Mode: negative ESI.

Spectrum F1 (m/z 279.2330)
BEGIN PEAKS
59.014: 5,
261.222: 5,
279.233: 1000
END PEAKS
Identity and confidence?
Mass differences fit H2O to 261.222. Ion formula C18H31O2-; adduct and structure open. Class: Fatty Acyls. (p = 1.00). Energy setting: 27.5.

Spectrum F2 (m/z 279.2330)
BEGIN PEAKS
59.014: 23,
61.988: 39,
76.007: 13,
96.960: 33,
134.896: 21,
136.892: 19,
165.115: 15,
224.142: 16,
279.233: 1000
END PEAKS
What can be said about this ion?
Tentative composition C18H31O2-. Energy setting: 27.5.

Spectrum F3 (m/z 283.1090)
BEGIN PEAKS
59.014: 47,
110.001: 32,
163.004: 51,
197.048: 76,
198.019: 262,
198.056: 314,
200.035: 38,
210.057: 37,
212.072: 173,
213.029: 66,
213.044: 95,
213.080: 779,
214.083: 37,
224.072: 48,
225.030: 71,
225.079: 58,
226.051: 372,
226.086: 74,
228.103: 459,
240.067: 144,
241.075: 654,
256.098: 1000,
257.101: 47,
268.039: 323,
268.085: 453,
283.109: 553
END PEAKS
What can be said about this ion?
Mass differences fit HCN to 256.098. Tentative composition C16H15N2O3-. (p = 0.76). Energy setting: 27.5.

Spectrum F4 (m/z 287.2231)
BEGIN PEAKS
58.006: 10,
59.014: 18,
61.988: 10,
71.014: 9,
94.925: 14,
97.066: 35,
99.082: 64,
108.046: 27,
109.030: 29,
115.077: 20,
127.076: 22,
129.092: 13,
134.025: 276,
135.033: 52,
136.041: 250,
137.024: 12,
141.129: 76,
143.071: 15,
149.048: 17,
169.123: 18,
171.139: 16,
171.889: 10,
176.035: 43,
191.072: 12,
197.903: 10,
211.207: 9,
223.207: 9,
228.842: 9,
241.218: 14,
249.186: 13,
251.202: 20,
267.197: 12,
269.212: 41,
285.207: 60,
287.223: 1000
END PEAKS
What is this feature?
Tentative composition C16H31O4-. Energy setting: 27.5.

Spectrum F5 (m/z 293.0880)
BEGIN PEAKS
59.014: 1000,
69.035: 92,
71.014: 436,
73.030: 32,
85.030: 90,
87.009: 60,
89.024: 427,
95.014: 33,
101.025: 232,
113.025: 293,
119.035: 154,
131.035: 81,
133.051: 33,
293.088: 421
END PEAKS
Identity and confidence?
Mass differences fit C6H12O6 to 113.025. Likely formula C11H18O9 ([M-H]-, ion C11H17O9-). Class: Organooxygen compounds. (p = 0.90). Energy setting: 27.5.

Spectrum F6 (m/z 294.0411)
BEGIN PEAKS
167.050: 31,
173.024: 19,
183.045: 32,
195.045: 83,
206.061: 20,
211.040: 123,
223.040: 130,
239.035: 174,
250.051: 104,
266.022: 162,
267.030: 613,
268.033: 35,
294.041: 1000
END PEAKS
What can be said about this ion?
Mass differences fit HCN to 267.030, CO2 to 250.051. Tentative composition C16H8NO5-. (p = 0.51). Energy setting: 27.5.

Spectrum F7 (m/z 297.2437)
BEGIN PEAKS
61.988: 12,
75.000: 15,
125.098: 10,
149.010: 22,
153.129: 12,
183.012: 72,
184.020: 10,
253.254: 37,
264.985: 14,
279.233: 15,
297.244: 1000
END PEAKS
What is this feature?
Mass differences fit H2O to 279.233, CO2 to 253.254. Ion formula C18H33O3-; adduct and structure open. Energy setting: 27.5.

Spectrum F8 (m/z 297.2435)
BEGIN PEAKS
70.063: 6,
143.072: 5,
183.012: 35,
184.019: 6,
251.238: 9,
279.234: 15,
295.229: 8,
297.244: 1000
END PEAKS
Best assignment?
Mass differences fit H2O to 279.234, CH2O2 to 251.238. Ion formula C18H33O3-; adduct and structure open. Energy setting: 27.5.

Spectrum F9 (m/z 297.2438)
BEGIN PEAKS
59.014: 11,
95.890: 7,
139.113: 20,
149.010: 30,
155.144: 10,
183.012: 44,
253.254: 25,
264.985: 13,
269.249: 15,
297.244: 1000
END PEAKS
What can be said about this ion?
Mass differences fit CO to 269.249, CO2 to 253.254. Ion formula C18H33O3-; adduct and structure open. Energy setting: 27.5.

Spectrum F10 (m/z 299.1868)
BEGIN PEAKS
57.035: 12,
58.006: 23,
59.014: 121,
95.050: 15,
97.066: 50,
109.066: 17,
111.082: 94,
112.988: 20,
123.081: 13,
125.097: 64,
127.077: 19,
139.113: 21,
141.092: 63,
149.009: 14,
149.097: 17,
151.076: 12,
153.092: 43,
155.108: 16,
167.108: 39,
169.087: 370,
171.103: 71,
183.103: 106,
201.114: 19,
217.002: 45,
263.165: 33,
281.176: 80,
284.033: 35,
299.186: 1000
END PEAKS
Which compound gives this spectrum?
Mass differences fit H2O to 281.176. A weak lead: FA 16:2;O3, C16H28O5, [M-H]-. (p = 0.70). Energy setting: 27.5.

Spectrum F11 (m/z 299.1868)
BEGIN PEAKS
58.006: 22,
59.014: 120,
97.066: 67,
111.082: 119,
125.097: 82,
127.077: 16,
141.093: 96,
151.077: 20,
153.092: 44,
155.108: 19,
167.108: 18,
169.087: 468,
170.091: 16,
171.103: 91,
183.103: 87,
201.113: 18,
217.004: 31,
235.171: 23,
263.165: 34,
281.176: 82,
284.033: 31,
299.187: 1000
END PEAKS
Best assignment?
Mass differences fit H2O to 281.176. A weak lead: FA 16:2;O3, C16H28O5, [M-H]-. (p = 0.70). Energy setting: 27.5.

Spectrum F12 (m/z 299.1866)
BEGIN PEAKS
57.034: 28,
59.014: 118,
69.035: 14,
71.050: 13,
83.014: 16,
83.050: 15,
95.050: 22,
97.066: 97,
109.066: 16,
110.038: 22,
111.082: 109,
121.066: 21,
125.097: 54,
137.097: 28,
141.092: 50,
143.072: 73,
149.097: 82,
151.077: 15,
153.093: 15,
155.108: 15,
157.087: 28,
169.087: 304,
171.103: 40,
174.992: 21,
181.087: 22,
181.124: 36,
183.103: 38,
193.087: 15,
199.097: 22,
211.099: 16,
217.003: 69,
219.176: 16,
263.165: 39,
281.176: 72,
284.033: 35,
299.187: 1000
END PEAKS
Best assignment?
Mass differences fit H2O to 281.176, 2 H2O to 263.165. A weak lead: FA 16:2;O3, C16H28O5, [M-H]-. (p = 0.75). Energy setting: 27.5.

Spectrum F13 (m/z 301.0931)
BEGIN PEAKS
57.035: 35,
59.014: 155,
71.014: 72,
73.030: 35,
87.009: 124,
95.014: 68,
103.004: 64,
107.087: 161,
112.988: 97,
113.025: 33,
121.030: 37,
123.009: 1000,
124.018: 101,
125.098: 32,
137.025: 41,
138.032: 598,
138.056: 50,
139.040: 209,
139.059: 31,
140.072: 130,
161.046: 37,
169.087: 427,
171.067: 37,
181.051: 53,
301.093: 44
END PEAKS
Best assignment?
Mass differences fit C6H10O5 to 139.040. Tentatively Tachioside, COc1cc(OC2OC(CO)C(O)C(O)C2O)ccc1O or a related isomer (C13H18O8, [M-H]-). Class: Organooxygen compounds. (p = 0.50). Energy setting: 27.5.
Candidates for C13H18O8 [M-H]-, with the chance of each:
Tachioside, COc1cc(OC2OC(CO)C(O)C(O)C2O)ccc1O 0.18
Methoxybenzenediol + O-Hex, COc1cc(O)ccc1OC1OC(CO)C(O)C(O)C1O 0.05
none of these 0.77

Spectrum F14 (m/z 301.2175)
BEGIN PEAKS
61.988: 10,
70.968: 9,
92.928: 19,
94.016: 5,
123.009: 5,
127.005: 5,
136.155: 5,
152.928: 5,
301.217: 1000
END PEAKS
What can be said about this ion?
Tentative composition C20H29O2-. Energy setting: 27.5.

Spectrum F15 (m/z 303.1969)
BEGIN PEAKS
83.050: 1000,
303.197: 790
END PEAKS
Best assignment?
Likely formula C19H28O3 ([M-H]-, ion C19H27O3-). (p = 0.84). Energy setting: 27.5.

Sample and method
Study organism: Clematis chinensis
Mass spectrometer: Q Exactive
Study: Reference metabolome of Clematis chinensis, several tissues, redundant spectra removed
